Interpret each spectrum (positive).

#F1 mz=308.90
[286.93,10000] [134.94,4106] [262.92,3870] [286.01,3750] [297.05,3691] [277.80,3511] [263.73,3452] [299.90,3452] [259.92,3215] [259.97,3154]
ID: Likely inorganic or metal-containing ion. It comes off at 48.8 min.

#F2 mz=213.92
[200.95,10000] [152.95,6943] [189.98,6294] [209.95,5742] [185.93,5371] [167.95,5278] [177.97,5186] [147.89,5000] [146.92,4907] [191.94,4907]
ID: Likely inorganic or metal-containing ion. It comes off at 48.8 min.

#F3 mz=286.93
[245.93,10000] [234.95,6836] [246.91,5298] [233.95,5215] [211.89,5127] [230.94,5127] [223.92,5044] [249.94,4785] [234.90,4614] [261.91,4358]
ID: Likely inorganic or metal-containing ion. It comes off at 48.8 min.

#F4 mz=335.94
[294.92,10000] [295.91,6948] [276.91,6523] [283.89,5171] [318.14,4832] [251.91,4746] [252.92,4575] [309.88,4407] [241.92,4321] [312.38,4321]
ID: Likely inorganic or metal-containing ion. It comes off at 48.8 min.

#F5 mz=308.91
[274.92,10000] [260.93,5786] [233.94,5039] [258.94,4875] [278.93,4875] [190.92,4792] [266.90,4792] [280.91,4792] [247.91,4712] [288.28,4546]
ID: Likely inorganic or metal-containing ion. It comes off at 49.0 min.

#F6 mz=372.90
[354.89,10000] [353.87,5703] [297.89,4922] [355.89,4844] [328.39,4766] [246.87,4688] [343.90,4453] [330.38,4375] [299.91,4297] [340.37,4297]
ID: Likely inorganic or metal-containing ion. It comes off at 49.0 min.

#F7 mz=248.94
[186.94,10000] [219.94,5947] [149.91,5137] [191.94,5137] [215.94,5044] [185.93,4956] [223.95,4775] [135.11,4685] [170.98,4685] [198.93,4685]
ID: Likely inorganic or metal-containing ion. It comes off at 49.0 min.

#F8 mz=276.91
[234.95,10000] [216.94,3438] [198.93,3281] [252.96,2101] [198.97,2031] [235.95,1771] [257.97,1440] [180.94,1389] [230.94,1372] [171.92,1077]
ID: Likely inorganic or metal-containing ion. It comes off at 49.0 min.

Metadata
Species: Mus musculus
Mass spectrometer: maXis
Material: brain
Dataset: Autism MIA mouse model 20140808
